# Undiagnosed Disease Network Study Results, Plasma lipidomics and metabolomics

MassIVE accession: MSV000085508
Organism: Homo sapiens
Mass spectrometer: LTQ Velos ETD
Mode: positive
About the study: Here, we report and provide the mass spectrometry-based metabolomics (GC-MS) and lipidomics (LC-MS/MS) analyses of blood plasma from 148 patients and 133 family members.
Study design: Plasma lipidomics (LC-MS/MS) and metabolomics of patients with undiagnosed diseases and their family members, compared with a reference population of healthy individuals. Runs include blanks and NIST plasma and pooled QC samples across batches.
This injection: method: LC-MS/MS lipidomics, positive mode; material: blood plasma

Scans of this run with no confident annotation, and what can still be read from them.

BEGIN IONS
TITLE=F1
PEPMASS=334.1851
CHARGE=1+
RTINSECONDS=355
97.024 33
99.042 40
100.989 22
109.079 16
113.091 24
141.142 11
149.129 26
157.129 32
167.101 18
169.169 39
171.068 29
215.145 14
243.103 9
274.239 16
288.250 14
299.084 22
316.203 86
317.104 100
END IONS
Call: Ion formula probably C15H28NO7+. This scan alone may not settle the call. Some main peaks are unassigned, so the spectrum may be mixed.

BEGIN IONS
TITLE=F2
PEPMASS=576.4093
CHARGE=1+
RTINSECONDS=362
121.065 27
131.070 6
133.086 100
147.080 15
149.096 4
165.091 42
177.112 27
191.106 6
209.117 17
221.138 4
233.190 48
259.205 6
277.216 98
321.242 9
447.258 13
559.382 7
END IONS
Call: Tentatively Anapoe-X-114, CC(C)(C)CC(C)(C)c1ccc(OCCOCCOCCOCCOCCOCCOCCOCCO)cc1 (C30H54O9, [M+NH4]+). Likely class: Benzene and substituted derivatives.
Assigned peaks: 559.382: C30H55O9+ (NH3 lost) | 447.258: C22H39O9+ (C8H19N lost) | 277.216: C18H29O2+ | 259.205: C18H27O+ | 233.190: C16H25O+ | 221.138: C10H21O5+ | 209.117: C12H17O3+ | 191.106: C12H15O2+ | 177.112: C8H17O4+ | 165.091: C10H13O2+ | 149.096: C10H13O+ | 147.080: C10H11O+ | 133.086: C6H13O3+ | 131.070: C6H11O3+ | 121.065: C8H9O+
Candidates for C30H54O9 [M+NH4]+, with the chance of each: Anapoe-X-114, CC(C)(C)CC(C)(C)c1ccc(OCCOCCOCCOCCOCCOCCOCCOCCO)cc1 0.61 | other 0.39

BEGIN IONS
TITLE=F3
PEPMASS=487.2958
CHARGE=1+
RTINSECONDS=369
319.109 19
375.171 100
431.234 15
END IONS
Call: Tentatively CC(C)(C)c1cc2c(c(C(C)(C)C)c1)OP(=O)(O)Oc1c(cc(C(C)(C)C)cc1C(C)(C)C)C2 (C29H43O4P, [M+H]+).
Assigned peaks: 431.234: C25H36O4P+ (C4H8 lost) | 375.171: C21H28O4P+ (C8H16 lost) | 319.109: C17H20O4P+ (C12H24 lost)
Candidates for C29H43O4P [M+H]+, with the chance of each: CC(C)(C)c1cc2c(c(C(C)(C)C)c1)OP(=O)(O)Oc1c(cc(C(C)(C)C)cc1C(C)(C)C)C2 0.54 | CC(C)(C)c1ccc2c(C(C)(C)C)c1Cc1c(C(C)(C)C)ccc(c1C(C)(C)C)OP(=O)(O)O2 0.04 | COP1(=O)Oc2c(cc(C(C)(C)C)cc2C(C)(C)C)-c2cc(C(C)(C)C)cc(C(C)(C)C)c2O1 0.04 | CC(C)(C)c1cc2c(c(C(C)(C)C)c1)Cc1c(cc(C(C)(C)C)cc1C(C)(C)C)OP(=O)(O)O2 0.04 | other 0.34

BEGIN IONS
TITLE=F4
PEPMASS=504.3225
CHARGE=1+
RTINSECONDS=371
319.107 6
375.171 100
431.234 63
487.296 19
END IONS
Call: Ion formula probably C29H47NO4P+.
Assigned peaks: 487.296: C29H44O4P+ (NH3 lost) | 431.234: C25H36O4P+ (C4H11N lost) | 375.171: C21H28O4P+ (C8H19N lost) | 319.107: C17H20O4P+ (C12H27N lost)
Candidates for C29H43O4P [M+NH4]+, with the chance of each: CC(C)(C)c1cc2c(c(C(C)(C)C)c1)OP(=O)(O)Oc1c(cc(C(C)(C)C)cc1C(C)(C)C)C2 0.47 | other 0.53

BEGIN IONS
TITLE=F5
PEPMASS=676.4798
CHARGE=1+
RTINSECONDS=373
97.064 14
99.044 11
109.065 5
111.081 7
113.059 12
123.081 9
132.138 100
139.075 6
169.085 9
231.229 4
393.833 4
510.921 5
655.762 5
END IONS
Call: Candidate ion formulas, none certain: C36H70NO8S+ (77% of fragment height). If right, neutral C36H69NO8S, [M+H]+. Under C36H70NO8S+: fragment formulas: 169.085 C9H13O3+, 139.075 C8H11O2+, 132.138 C7H18NO+, 123.081 C8H11O+, 113.059 C6H9O2+, 111.081 C7H11O+, 109.065 C7H9O+, 99.044 C5H7O2+, 97.064 C6H9O+.

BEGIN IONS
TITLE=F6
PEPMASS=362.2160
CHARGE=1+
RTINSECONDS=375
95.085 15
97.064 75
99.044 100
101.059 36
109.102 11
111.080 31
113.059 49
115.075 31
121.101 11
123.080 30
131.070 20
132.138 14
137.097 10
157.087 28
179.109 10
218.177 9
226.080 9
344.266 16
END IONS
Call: Likely formula C17H28O7 ([M+NH4]+, ion C17H32NO7+).
Assigned peaks: 131.070: C6H11O3+ | 123.080: C8H11O+ | 121.101: C9H13+ | 115.075: C6H11O2+ | 113.059: C6H9O2+ | 111.080: C7H11O+ | 109.102: C8H13+ | 101.059: C5H9O2+ | 99.044: C5H7O2+ | 97.064: C6H9O+ | 95.085: C7H11+

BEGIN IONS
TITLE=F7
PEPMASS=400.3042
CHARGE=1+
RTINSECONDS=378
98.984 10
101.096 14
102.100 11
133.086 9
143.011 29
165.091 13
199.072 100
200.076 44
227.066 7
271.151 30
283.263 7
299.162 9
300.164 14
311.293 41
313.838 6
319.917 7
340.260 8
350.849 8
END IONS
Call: Ion formula C22H42NO5+; adduct and structure open.

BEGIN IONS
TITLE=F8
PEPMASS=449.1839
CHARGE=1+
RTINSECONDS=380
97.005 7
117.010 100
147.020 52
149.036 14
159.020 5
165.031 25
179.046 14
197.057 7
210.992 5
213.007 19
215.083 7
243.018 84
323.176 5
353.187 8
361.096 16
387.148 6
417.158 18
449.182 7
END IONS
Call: Ion formula probably C20H35O7P2+.
Assigned peaks: 449.182: C20H35O7P2+ (precursor) | 417.158: C19H31O6P2+ (CH4O lost) | 387.148: C18H29O5P2+ (C2H6O2 lost) | 361.096: C15H23O6P2+ (C5H12O lost) | 353.187: C19H30O4P+ (CH5O3P lost) | 323.176: C18H28O3P+ (C2H7O4P lost) | 243.018: C6H13O6P2+ | 215.083: C10H16O3P+ | 213.007: C5H11O5P2+ | 210.992: C5H9O5P2+ | 179.046: C6H12O4P+ | 165.031: C5H10O4P+ | 159.020: C6H8O3P+ | 149.036: C5H10O3P+ | 147.020: C5H8O3P+ | 97.005: CH6O3P+

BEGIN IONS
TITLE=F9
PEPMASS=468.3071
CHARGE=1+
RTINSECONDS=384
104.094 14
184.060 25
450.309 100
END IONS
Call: Ion formula probably C22H47NO7P+. Some main peaks are unassigned, so the spectrum may be mixed.

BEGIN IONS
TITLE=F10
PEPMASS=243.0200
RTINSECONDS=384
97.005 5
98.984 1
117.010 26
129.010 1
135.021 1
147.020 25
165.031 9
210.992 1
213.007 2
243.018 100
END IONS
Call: Reads as calcium adduct ion (CaC11H9NO3+).

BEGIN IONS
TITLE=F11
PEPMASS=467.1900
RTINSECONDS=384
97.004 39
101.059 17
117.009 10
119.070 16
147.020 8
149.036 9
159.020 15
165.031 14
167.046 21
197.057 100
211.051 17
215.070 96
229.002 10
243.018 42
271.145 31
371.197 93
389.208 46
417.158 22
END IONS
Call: By mass alone: 119.070 C5H11O3+, 101.059 C5H9O2+.

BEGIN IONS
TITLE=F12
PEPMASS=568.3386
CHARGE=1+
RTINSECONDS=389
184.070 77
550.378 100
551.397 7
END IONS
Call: Ion formula probably C30H51NO7P+. Some main peaks are unassigned, so the spectrum may be mixed.

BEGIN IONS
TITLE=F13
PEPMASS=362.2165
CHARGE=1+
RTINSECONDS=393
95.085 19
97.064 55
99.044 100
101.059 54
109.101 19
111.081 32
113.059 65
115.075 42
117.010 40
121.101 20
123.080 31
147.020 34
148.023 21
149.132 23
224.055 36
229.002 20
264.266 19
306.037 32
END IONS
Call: Ion formula C17H32NO7+; adduct and structure open. This scan alone may not settle the call.
Assigned peaks: 149.132: C11H17+ | 123.080: C8H11O+ | 121.101: C9H13+ | 115.075: C6H11O2+ | 113.059: C6H9O2+ | 111.081: C7H11O+ | 109.101: C8H13+ | 101.059: C5H9O2+ | 99.044: C5H7O2+ | 97.064: C6H9O+ | 95.085: C7H11+

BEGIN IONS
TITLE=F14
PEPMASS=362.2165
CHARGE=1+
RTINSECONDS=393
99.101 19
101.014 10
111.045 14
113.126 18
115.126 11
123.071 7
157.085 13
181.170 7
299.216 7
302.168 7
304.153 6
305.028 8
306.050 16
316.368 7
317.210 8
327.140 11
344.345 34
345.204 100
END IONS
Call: Ion formula C17H32NO7+; adduct and structure open. This scan alone may not settle the call.

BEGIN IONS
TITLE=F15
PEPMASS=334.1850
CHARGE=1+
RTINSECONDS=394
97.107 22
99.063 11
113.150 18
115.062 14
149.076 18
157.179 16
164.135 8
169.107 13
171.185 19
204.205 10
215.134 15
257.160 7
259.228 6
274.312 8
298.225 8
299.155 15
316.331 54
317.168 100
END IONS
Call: Ion formula C15H28NO7+; adduct and structure open. This scan alone may not settle the call.

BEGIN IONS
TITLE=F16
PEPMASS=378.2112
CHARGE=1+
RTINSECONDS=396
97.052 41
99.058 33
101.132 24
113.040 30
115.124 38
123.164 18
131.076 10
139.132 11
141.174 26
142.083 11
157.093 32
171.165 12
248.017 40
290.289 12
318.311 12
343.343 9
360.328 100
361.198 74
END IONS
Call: By mass alone: 101.132 C7H17+.

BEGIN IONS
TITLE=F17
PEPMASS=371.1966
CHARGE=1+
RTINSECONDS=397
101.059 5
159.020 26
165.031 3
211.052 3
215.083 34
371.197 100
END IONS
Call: Likely metal adduct ion.

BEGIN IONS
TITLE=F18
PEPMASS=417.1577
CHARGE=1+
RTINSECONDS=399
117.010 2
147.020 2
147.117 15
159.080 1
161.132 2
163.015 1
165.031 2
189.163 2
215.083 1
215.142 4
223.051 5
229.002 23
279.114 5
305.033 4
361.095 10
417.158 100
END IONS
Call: Tentatively CC(C)(C)c1ccc(OP2OCC3(COP(O)OC3)CO2)c(C(C)(C)C)c1 or a related isomer (C19H30O6P2, [M+H]+).
Assigned peaks: 417.158: C19H31O6P2+ (precursor) | 361.095: C15H23O6P2+ (C4H8 lost) | 305.033: C11H15O6P2+ (C8H16 lost) | 279.114: C15H20O3P+ (C4H11O3P lost) | 229.002: C5H11O6P2+ (C14H20 lost) | 223.051: C11H12O3P+ (C8H19O3P lost) | 215.142: C15H19O+ | 215.083: C10H16O3P+ | 189.163: C14H21+ | 161.132: C12H17+ | 159.080: C11H11O+ | 147.117: C11H15+ | 147.020: C5H8O3P+
Candidates for C19H30O6P2 [M+H]+, with the chance of each: CC(C)(C)c1ccc(OP2OCC3(COP(O)OC3)CO2)c(C(C)(C)C)c1 0.35 | other 0.65

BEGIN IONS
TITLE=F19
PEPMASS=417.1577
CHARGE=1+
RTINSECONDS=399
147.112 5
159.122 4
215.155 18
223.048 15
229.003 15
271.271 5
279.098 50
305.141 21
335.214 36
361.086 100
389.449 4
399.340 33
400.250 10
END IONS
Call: Ion formula probably C19H31O6P2+. This scan alone may not settle the call.

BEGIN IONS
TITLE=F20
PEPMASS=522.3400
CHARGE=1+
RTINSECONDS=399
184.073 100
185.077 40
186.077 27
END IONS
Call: Not annotated.

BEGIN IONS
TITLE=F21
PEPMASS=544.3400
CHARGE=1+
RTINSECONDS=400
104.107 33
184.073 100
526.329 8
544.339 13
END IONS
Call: Likely the lipid LPC 20:4 (C28H50NO7P, [M+H]+).
Assigned peaks: 544.339: C28H51NO7P+ (precursor) | 526.329: C28H49NO6P+ (H2O lost) | 184.073: C5H15NO4P+ | 104.107: C5H14NO+

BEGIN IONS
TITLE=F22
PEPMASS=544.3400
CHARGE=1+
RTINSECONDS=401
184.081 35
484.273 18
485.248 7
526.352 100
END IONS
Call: Ion formula probably C28H51NO7P+. This scan alone may not settle the call. Some main peaks are unassigned, so the spectrum may be mixed.

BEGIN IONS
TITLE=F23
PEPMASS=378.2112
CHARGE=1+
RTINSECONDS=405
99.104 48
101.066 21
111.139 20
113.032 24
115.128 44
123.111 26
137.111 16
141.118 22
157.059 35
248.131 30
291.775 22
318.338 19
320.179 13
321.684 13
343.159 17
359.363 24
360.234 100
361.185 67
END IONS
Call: Neutral losses: NH3 to 361.185.

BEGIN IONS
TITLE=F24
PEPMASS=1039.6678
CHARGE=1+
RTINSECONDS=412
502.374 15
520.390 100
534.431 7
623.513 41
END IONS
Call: Ion formula probably C52H101N2O14P2+. This scan alone may not settle the call. Some main peaks are unassigned, so the spectrum may be mixed.

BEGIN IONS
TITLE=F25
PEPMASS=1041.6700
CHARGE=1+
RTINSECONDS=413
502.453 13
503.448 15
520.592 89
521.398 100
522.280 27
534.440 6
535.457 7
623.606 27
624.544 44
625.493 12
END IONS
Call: Ion formula probably C52H101N2O14P2+. The selected precursor is its M+2 isotope peak.
